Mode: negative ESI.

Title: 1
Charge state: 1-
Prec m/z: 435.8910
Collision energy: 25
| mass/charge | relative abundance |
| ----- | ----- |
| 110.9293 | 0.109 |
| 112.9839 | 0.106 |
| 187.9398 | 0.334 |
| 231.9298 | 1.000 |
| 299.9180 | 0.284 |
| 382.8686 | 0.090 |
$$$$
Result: Reads as inorganic or metal-containing ion. RT = 956 s

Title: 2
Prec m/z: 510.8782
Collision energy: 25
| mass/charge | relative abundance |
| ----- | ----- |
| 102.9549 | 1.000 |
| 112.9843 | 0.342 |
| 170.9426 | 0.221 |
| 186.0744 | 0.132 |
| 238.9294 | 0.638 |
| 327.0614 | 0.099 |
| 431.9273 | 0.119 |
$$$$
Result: Reads as inorganic or metal-containing ion. RT = 954 s

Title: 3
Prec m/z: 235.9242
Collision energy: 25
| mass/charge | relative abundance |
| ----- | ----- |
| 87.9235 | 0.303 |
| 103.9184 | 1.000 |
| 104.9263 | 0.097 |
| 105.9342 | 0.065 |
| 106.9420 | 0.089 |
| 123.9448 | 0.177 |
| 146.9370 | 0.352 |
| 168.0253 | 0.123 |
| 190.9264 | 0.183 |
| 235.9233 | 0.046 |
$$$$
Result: Reads as inorganic or metal-containing ion. RT = 953 s

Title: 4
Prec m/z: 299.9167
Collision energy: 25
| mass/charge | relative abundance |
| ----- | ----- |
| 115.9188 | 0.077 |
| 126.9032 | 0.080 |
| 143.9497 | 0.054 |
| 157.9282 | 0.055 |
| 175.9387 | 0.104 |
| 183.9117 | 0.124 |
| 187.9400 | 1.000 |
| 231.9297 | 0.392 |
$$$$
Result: Reads as inorganic or metal-containing ion. RT = 953 s

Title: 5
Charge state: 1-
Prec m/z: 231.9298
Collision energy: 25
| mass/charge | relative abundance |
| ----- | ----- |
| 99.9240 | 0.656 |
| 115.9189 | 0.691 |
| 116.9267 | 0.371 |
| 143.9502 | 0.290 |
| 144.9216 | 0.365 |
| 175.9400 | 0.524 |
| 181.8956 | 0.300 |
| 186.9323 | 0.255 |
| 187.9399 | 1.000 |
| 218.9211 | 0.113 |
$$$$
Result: Reads as inorganic or metal-containing ion. RT = 957 s

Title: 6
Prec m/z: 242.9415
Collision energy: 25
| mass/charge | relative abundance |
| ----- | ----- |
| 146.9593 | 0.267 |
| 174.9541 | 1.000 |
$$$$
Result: Reads as inorganic or metal-containing ion. This scan alone may not settle the call. RT = 959 s

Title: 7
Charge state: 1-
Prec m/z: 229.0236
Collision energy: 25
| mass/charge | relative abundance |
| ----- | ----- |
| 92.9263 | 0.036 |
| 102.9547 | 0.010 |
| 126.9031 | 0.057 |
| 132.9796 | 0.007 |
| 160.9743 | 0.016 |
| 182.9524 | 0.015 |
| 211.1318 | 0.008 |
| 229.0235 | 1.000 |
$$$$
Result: Reads as inorganic or metal-containing ion. RT = 954 s

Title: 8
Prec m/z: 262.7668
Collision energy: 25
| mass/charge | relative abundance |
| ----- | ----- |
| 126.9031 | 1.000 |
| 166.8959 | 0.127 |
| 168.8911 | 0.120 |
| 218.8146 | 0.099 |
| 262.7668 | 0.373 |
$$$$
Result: Reads as inorganic or metal-containing ion. The spectrum may be mixed. RT = 951 s

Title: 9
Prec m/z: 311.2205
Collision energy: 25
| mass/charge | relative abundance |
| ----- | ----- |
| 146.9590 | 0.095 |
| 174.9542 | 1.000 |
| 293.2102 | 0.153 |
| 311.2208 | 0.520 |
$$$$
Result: Tentative composition C18H31O4-. Much of the strong signal is not assigned to this ion. The spectrum may be mixed. RT = 958 s

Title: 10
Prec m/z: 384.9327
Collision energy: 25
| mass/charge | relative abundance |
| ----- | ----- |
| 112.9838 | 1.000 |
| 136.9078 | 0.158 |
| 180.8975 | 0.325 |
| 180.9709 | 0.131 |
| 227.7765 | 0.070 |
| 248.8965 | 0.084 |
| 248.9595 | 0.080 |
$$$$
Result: Reads as inorganic or metal-containing ion. RT = 950 s

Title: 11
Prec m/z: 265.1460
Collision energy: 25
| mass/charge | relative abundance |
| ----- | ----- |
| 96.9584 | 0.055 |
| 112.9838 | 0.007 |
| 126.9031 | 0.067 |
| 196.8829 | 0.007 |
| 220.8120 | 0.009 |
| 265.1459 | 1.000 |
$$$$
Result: Reads as inorganic or metal-containing ion. RT = 956 s

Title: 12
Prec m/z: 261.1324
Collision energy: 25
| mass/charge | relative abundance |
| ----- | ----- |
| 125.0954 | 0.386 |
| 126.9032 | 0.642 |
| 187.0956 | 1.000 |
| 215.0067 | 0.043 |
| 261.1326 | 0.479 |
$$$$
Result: Tentative composition C12H21O6-. This scan alone may not settle the call. RT = 956 s.
Peaks:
  125.0954 C8H13O- (C4H8O5 lost)
  187.0956 C9H15O4- (C3H6O2 lost)
  261.1326 precursor

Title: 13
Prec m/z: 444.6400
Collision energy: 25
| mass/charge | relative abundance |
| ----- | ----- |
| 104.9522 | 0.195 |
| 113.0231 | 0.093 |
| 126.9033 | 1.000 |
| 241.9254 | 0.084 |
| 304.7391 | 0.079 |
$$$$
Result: Reads as inorganic or metal-containing ion. This scan alone may not settle the call. RT = 958 s

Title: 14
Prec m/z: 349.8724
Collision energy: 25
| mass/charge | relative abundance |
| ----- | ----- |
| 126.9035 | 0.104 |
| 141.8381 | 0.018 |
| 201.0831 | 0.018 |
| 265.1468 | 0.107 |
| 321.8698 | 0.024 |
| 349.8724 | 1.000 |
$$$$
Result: Reads as inorganic or metal-containing ion. This scan alone may not settle the call. RT = 952 s

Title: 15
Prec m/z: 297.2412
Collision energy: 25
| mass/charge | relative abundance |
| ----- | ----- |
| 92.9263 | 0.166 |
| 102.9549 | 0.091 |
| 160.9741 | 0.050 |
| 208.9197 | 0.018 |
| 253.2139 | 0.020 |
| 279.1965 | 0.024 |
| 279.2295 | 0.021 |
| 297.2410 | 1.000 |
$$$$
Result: Reads as inorganic or metal-containing ion. RT = 954 s

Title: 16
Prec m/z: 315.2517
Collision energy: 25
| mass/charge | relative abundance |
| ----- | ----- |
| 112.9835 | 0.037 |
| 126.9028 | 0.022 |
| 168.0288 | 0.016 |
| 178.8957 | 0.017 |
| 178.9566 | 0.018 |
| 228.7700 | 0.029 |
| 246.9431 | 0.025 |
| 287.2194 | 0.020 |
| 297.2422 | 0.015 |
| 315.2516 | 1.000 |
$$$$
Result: Tentative composition C18H35O4-. This scan alone may not settle the call. RT = 951 s

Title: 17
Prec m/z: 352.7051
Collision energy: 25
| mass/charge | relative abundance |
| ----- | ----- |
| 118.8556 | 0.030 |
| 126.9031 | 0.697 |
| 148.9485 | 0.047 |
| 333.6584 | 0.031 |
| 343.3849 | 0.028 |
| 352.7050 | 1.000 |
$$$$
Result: Reads as inorganic or metal-containing ion. RT = 959 s

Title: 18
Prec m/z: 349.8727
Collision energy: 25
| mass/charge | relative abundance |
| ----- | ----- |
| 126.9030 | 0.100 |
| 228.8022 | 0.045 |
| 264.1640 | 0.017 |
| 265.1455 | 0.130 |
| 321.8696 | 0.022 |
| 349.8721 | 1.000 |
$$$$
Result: Reads as inorganic or metal-containing ion. This scan alone may not settle the call. RT = 959 s

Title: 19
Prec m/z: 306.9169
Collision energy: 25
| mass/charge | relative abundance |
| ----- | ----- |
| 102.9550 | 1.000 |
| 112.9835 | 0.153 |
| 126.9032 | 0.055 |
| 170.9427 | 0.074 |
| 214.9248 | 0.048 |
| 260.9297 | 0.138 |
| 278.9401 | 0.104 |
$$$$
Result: Reads as inorganic or metal-containing ion. RT = 951 s

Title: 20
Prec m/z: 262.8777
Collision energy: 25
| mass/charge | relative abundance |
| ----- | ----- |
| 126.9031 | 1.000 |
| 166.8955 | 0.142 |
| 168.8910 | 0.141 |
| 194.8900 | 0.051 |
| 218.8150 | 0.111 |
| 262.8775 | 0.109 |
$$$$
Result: Reads as inorganic or metal-containing ion. RT = 952 s

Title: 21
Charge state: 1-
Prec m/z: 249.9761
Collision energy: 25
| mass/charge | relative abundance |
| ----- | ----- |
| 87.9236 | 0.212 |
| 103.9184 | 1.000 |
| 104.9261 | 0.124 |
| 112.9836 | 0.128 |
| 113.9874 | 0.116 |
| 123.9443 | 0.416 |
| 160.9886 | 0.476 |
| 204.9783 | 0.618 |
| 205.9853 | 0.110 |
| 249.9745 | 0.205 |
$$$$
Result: Reads as inorganic or metal-containing ion. RT = 952 s

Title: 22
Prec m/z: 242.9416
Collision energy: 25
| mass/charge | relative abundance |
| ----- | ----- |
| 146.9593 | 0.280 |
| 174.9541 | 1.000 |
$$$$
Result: Reads as inorganic or metal-containing ion. RT = 951 s

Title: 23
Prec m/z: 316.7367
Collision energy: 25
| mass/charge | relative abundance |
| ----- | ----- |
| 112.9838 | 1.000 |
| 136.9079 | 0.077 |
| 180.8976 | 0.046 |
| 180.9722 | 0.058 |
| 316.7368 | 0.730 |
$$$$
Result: Reads as inorganic or metal-containing ion. The spectrum may be mixed. RT = 954 s

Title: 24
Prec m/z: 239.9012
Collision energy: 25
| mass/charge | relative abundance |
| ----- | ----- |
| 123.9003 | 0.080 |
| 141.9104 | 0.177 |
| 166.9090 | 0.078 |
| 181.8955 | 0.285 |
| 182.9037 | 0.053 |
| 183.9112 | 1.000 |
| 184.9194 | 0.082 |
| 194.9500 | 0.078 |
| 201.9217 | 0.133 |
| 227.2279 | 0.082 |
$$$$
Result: Reads as inorganic or metal-containing ion. RT = 957 s

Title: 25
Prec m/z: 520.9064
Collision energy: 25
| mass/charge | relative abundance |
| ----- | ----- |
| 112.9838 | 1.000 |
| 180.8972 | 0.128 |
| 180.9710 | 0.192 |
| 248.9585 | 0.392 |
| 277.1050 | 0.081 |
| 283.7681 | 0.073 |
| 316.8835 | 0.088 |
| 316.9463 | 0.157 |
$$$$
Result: Reads as inorganic or metal-containing ion. RT = 957 s

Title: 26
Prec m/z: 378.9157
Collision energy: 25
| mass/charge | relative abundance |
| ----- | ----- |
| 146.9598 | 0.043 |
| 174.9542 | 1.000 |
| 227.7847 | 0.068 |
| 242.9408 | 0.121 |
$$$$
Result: Reads as inorganic or metal-containing ion. RT = 953 s

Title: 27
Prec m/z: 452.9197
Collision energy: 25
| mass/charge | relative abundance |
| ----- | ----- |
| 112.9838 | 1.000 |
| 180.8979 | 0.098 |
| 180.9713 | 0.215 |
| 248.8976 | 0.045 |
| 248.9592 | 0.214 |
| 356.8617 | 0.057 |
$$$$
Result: Reads as inorganic or metal-containing ion. RT = 954 s

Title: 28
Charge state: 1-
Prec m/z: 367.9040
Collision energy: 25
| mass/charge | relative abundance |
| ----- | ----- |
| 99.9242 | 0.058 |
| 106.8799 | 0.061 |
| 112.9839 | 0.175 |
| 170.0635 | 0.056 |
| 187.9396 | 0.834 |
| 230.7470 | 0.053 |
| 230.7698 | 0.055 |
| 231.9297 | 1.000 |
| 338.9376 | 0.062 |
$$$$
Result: Reads as inorganic or metal-containing ion. RT = 955 s

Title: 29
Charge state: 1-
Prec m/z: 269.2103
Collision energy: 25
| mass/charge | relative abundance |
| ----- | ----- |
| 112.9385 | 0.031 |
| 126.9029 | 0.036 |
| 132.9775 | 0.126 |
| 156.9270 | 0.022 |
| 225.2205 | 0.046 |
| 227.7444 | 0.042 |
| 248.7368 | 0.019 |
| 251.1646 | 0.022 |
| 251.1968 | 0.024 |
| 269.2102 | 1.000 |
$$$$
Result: Composition C16H29O3-; not identified further. This scan alone may not settle the call. RT = 954 s

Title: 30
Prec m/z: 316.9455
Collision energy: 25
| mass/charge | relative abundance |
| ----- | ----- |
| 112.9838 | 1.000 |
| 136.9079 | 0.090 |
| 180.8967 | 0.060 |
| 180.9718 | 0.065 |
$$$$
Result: Reads as inorganic or metal-containing ion. RT = 953 s

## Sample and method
Species: Mus musculus
Mass spectrometer: Thermo Q Exactive Plus Orbitrap
Study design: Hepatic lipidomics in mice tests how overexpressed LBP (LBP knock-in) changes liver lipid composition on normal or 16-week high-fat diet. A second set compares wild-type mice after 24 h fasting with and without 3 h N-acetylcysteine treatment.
Treatment: high-fat diet
Time: 16 weeks
Material: liver
Method: negative mode, reversed phase C18
Genotype: LBP overexpression knock-in (LBP KI/KI)
Data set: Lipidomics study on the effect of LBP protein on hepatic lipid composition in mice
